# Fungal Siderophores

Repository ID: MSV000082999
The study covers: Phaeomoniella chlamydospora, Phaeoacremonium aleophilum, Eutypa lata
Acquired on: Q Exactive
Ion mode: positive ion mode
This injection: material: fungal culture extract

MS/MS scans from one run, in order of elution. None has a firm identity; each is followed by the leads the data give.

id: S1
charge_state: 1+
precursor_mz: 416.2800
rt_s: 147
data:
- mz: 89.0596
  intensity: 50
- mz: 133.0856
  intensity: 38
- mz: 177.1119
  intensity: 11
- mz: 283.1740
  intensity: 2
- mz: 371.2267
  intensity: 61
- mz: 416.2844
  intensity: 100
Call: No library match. Formula: undetermined. Small ions: 89.0596 C4H9O2+. Often a marker: 89.0596 (polyethylene glycol unit); isomers are possible.

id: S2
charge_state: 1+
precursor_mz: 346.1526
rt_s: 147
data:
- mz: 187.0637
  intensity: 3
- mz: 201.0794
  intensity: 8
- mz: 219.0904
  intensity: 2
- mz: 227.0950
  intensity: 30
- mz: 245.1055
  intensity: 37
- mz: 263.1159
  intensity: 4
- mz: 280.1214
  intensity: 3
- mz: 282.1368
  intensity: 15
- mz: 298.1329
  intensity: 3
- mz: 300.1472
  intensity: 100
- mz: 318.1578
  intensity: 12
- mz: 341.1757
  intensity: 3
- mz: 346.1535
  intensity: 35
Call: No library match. Formula: undetermined. Neutral losses: CO to 318.1578, CH2O2 to 300.1472, CH2O2 + H2O to 282.1368.

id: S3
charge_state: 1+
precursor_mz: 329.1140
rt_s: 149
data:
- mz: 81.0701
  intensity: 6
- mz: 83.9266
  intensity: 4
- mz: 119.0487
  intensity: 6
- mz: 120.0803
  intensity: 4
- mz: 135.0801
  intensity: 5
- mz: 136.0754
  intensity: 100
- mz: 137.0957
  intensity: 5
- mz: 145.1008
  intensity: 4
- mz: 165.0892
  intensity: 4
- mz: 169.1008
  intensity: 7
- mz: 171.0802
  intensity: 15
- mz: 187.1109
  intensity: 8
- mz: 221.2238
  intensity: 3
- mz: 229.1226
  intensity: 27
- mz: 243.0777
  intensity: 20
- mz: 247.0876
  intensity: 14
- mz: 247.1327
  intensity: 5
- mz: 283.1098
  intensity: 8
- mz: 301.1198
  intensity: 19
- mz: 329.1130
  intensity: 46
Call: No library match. Formula: undetermined. Neutral losses: CO to 301.1198. Small ions: 169.1008 C13H13+, 137.0957 C9H13O+, 136.0754 C8H10NO+, 81.0701 C6H9+. Often a marker: 136.0754 (tyrosine immonium); isomers are possible.

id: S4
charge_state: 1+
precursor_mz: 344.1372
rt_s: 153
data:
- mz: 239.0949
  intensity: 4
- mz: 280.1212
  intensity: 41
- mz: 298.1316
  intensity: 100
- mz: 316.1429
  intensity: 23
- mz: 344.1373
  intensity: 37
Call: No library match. Formula candidates: C12H26NO8S+ (score 0.13, explains 91%). Neutral losses: CO to 316.1429, CH2O2 to 298.1316, CH2O2 + H2O to 280.1212.

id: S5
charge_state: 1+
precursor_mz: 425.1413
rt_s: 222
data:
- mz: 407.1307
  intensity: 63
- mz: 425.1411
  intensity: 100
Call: C18H26NaO10+; most likely C18H26O10 as [M+Na]+. No structure assigned.
Peaks: m/z 425.1411 precursor; m/z 407.1307 C18H24NaO9+ (loss of H2O)

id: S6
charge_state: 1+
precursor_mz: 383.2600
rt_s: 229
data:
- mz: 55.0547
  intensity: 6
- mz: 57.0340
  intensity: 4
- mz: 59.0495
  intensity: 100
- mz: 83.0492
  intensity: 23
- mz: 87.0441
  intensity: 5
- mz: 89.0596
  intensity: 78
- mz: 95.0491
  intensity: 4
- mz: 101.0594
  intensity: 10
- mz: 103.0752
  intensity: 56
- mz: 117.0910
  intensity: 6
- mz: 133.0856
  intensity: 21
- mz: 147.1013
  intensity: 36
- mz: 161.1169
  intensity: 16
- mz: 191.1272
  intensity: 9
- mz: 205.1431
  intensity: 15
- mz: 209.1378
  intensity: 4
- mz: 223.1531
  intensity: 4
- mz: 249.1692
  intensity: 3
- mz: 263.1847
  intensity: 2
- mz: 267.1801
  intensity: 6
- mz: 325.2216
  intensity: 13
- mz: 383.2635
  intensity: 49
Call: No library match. Formula: undetermined. Small ions: 161.1169 C8H17O3+, 147.1013 C7H15O3+, 117.0910 C6H13O2+, 103.0752 C5H11O2+, 101.0594 C5H9O2+, 89.0596 C4H9O2+, 83.0492 C5H7O+, 59.0495 C3H7O+. Often a marker: 89.0596 (polyethylene glycol unit); isomers are possible.

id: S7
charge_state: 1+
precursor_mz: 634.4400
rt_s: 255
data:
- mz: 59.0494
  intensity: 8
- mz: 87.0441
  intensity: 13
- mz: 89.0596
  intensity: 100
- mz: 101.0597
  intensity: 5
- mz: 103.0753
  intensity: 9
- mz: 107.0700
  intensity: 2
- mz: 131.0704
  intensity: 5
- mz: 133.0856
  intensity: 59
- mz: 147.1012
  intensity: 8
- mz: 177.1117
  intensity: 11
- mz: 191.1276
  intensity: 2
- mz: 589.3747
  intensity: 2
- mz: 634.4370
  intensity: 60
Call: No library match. Formula candidates: C31H66NNaO8P+ (score 0.11, explains 95%); C35H60N3O7+ (score 0.11, explains 91%). Small ions: 147.1012 C7H15O3+, 131.0704 C6H11O3+, 103.0753 C5H11O2+, 89.0596 C4H9O2+, 87.0441 C4H7O2+, 59.0494 C3H7O+. Often a marker: 89.0596 (polyethylene glycol unit); isomers are possible.

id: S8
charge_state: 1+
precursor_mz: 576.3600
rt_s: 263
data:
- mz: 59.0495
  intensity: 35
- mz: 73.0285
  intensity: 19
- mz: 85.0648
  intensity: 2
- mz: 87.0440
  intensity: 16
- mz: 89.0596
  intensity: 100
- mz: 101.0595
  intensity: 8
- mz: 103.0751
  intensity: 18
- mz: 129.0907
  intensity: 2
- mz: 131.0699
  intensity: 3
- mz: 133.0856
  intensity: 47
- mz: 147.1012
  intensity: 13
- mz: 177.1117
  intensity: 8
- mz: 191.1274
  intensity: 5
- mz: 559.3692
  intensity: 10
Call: Best ion formula, uncertain: C25H54NO13+. This scan alone may not settle the call.
Peaks: m/z 191.1274 C9H19O4+; m/z 147.1012 C7H15O3+; m/z 103.0751 C5H11O2+; m/z 101.0595 C5H9O2+; m/z 89.0596 C4H9O2+; m/z 87.0440 C4H7O2+; m/z 73.0285 C3H5O2+; m/z 59.0495 C3H7O+

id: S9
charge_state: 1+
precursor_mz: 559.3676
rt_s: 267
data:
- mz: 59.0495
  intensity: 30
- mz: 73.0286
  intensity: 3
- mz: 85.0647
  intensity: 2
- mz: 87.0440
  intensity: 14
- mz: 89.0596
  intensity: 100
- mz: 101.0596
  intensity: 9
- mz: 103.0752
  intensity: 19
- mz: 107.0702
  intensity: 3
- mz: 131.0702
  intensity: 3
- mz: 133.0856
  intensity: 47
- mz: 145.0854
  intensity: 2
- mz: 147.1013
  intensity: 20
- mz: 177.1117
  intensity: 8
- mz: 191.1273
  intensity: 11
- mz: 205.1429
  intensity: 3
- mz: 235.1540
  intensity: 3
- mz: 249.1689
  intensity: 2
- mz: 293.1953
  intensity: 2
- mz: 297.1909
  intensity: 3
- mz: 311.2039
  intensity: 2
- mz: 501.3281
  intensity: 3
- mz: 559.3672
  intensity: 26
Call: Best ion formula, uncertain: C26H55O12+.
Peaks: m/z 559.3672 precursor; m/z 191.1273 C9H19O4+; m/z 147.1013 C7H15O3+; m/z 103.0752 C5H11O2+; m/z 101.0596 C5H9O2+; m/z 89.0596 C4H9O2+; m/z 87.0440 C4H7O2+; m/z 59.0495 C3H7O+

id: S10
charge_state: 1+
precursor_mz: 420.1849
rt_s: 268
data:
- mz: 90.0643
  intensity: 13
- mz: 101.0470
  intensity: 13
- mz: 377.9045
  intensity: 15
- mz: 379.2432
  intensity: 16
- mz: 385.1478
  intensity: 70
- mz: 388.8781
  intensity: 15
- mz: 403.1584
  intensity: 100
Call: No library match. Formula candidates: C18H30NO10+ (score 0.54, explains 59%). If right, neutral C18H26O10, [M+NH4]+. Assuming C18H30NO10+: assigned ions: 403.1584 C18H27O10+, 385.1478 C18H25O9+. Neutral losses: NH3 to 403.1584, H2O + NH3 to 385.1478.

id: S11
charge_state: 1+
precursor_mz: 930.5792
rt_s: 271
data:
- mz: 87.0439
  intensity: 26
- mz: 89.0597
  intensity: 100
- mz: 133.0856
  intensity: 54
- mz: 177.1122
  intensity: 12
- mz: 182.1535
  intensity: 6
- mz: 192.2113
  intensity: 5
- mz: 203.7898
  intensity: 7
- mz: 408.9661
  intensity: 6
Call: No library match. Formula: undetermined. Small ions: 89.0597 C4H9O2+, 87.0439 C4H7O2+. Often a marker: 89.0597 (polyethylene glycol unit); isomers are possible.

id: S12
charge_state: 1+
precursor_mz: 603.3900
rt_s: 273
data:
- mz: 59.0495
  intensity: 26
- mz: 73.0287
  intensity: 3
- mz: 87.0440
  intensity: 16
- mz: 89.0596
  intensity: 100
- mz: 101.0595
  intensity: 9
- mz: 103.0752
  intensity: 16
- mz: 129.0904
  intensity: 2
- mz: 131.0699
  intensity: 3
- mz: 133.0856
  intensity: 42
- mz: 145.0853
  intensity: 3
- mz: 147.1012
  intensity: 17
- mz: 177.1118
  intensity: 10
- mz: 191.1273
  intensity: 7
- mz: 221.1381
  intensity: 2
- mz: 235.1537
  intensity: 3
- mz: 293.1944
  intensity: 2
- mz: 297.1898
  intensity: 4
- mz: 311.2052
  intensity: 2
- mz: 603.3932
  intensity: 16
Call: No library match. Formula: undetermined. Small ions: 147.1012 C7H15O3+, 103.0752 C5H11O2+, 101.0595 C5H9O2+, 89.0596 C4H9O2+, 87.0440 C4H7O2+, 59.0495 C3H7O+. Often a marker: 89.0596 (polyethylene glycol unit); isomers are possible.

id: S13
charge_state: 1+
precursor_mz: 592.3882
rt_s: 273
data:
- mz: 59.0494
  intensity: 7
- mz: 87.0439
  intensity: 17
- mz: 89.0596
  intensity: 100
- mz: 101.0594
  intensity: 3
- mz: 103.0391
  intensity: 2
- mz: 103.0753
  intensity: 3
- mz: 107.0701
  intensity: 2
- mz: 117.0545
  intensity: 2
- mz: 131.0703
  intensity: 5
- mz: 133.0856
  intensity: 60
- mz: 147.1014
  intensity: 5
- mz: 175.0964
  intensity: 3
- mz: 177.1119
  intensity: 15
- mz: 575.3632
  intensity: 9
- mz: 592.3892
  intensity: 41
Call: C26H58NO13+; most likely C26H54O13 as [M+NH4]+. No structure assigned. Class: Organooxygen compounds.
Peaks: m/z 592.3892 precursor; m/z 575.3632 C26H55O13+ (loss of NH3); m/z 147.1014 C7H15O3+; m/z 131.0703 C6H11O3+; m/z 89.0596 C4H9O2+; m/z 87.0439 C4H7O2+; m/z 59.0494 C3H7O+
Candidates for C26H54O13 [M+NH4]+, with the chance of each: CCOCCOCCOCCOCCOCCOCCOCCOCCOCCOCCOCCOCCO 16%; OCCOCCOCCOCCOCCOCCCCOCCOCCOCCOCCOCCOCCO 9%; something else 75%

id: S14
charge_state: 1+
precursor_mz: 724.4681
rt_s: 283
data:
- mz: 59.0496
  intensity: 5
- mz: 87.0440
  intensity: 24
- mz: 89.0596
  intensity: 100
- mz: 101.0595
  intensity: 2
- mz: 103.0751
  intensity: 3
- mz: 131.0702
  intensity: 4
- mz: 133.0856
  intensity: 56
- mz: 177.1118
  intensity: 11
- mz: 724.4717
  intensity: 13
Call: Best ion formula, uncertain: C32H70NO16+.
Peaks: m/z 724.4717 precursor; m/z 89.0596 C4H9O2+; m/z 87.0440 C4H7O2+; m/z 59.0496 C3H7O+
Candidates for C32H66O16 [M+NH4]+, with the chance of each: OCCOCCOCCOCCOCCOCCOCCOCCCCOCCOCCOCCOCCOCCOCCOCCO (in silico) 11%; CCOCCOCCOCCOCCOCCOCCOCCOCCOCCOCCOCCOCCOCCOCCOCCO 4%; something else 85%

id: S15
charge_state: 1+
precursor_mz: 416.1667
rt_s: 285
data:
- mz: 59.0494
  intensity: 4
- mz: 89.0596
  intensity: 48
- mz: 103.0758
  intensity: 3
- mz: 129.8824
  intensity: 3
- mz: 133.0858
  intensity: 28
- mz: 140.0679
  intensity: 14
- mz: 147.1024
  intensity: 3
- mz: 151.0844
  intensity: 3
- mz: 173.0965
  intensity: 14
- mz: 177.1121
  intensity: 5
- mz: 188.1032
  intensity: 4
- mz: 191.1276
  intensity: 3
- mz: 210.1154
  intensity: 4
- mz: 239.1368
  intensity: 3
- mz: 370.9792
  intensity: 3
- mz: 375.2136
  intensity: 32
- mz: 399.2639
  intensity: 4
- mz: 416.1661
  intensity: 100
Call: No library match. Formula: undetermined. Small ions: 103.0758 C5H11O2+, 89.0596 C4H9O2+, 59.0494 C3H7O+. Often a marker: 89.0596 (polyethylene glycol unit); isomers are possible.

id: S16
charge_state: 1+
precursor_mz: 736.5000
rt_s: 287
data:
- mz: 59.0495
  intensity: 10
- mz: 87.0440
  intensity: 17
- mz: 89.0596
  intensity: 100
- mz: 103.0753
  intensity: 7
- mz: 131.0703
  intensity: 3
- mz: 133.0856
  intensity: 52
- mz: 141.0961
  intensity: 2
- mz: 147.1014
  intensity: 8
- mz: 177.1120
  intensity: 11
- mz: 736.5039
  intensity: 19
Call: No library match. Formula candidates: C41H70NO10+ (score 0.18, explains 85%). Small ions: 147.1014 C7H15O3+, 103.0753 C5H11O2+, 89.0596 C4H9O2+, 87.0440 C4H7O2+, 59.0495 C3H7O+. Often a marker: 89.0596 (polyethylene glycol unit); isomers are possible.

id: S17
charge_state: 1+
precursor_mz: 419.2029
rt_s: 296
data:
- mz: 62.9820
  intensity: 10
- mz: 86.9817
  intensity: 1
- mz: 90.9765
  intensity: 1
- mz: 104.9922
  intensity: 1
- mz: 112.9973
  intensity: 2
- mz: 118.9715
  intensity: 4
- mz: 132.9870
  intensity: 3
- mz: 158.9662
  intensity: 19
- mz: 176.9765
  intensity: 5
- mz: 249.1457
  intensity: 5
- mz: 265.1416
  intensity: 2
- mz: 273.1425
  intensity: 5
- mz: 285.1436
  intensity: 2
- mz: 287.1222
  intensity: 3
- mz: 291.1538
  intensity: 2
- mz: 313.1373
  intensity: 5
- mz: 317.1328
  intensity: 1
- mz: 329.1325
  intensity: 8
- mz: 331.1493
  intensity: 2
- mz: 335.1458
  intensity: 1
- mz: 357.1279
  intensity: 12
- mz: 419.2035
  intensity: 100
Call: Composition C21H32NaO7+; not identified further. This ion alone may not settle the call.

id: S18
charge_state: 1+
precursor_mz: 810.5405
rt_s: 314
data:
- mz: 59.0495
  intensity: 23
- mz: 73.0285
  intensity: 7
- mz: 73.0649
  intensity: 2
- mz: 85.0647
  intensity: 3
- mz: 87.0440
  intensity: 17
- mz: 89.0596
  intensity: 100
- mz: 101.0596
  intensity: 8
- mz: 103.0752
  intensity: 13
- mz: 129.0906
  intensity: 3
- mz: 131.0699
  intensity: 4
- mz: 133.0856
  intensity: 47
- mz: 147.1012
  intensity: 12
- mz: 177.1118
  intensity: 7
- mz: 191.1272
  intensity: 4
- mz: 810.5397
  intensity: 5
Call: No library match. Formula: undetermined. Small ions: 147.1012 C7H15O3+, 103.0752 C5H11O2+, 101.0596 C5H9O2+, 89.0596 C4H9O2+, 87.0440 C4H7O2+, 73.0285 C3H5O2+, 59.0495 C3H7O+. Often a marker: 89.0596 (polyethylene glycol unit); isomers are possible.

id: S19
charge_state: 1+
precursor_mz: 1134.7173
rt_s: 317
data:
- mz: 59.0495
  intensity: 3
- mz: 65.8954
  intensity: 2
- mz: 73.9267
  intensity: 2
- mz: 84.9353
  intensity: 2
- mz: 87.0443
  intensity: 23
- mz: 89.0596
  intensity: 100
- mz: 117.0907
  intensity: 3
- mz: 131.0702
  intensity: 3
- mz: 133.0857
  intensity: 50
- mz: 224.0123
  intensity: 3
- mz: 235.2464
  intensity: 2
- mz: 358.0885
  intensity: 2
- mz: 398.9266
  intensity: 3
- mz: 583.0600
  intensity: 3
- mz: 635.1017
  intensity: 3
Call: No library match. Formula: undetermined. Small ions: 89.0596 C4H9O2+, 87.0443 C4H7O2+. Often a marker: 89.0596 (polyethylene glycol unit); isomers are possible.

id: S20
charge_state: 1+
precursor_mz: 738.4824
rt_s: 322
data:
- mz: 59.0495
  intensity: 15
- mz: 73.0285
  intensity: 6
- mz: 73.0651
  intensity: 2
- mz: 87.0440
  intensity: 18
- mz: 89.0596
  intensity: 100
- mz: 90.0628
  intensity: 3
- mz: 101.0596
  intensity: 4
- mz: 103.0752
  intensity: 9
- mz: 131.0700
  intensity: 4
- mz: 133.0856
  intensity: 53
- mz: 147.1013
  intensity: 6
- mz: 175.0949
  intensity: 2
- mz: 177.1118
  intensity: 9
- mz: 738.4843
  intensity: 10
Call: C33H72NO16+; most likely C33H68O16 as [M+NH4]+. No structure assigned.
Peaks: m/z 738.4843 precursor; m/z 147.1013 C7H15O3+; m/z 131.0700 C6H11O3+; m/z 103.0752 C5H11O2+; m/z 101.0596 C5H9O2+; m/z 89.0596 C4H9O2+; m/z 87.0440 C4H7O2+; m/z 73.0285 C3H5O2+; m/z 59.0495 C3H7O+
Candidates for C33H68O16 [M+NH4]+, with the chance of each: CCCOCCOCCOCCOCCOCCOCCOCCOCCOCCOCCOCCOCCOCCOCCOCCO 20%; something else 80%

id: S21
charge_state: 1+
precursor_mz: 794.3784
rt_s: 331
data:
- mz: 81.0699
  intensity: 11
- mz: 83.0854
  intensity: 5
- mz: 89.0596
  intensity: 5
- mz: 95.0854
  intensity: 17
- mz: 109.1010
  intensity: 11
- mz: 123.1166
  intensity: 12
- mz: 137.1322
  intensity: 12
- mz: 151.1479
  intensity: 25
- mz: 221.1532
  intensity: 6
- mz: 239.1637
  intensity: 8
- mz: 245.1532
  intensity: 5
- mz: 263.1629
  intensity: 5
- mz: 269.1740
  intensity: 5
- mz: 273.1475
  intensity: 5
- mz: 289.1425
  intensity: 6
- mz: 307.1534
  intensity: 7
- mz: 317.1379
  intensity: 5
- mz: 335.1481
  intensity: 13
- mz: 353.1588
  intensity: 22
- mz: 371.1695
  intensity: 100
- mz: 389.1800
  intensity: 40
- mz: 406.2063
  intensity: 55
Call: Best ion formula, uncertain: C36H60NO18+. This ion alone may not settle the call.
Peaks: m/z 406.2063 C18H32NO9+; m/z 389.1800 C18H29O9+; m/z 371.1695 C18H27O8+; m/z 353.1588 C18H25O7+; m/z 335.1481 C18H23O6+; m/z 317.1379 C18H21O5+; m/z 307.1534 C17H23O5+; m/z 289.1425 C17H21O4+; m/z 273.1475 C17H21O3+; m/z 269.1740 C15H25O4+; m/z 263.1629 C16H23O3+; m/z 245.1532 C16H21O2+; m/z 239.1637 C14H23O3+; m/z 221.1532 C14H21O2+; m/z 151.1479 C11H19+; m/z 137.1322 C10H17+; m/z 123.1166 C9H15+; m/z 109.1010 C8H13+; m/z 95.0854 C7H11+; m/z 89.0596 C4H9O2+; m/z 83.0854 C6H11+; m/z 81.0699 C6H9+

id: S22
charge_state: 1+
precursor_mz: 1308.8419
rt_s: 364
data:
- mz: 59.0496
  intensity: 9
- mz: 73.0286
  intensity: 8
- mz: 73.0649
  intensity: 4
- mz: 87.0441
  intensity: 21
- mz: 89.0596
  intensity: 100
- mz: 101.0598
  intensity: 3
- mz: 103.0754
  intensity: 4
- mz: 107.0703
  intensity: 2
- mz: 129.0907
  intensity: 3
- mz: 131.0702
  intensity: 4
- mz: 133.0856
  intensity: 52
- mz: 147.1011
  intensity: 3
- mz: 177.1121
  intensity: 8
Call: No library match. Formula: undetermined. Small ions: 89.0596 C4H9O2+, 87.0441 C4H7O2+, 73.0286 C3H5O2+, 59.0496 C3H7O+. Often a marker: 89.0596 (polyethylene glycol unit); isomers are possible.
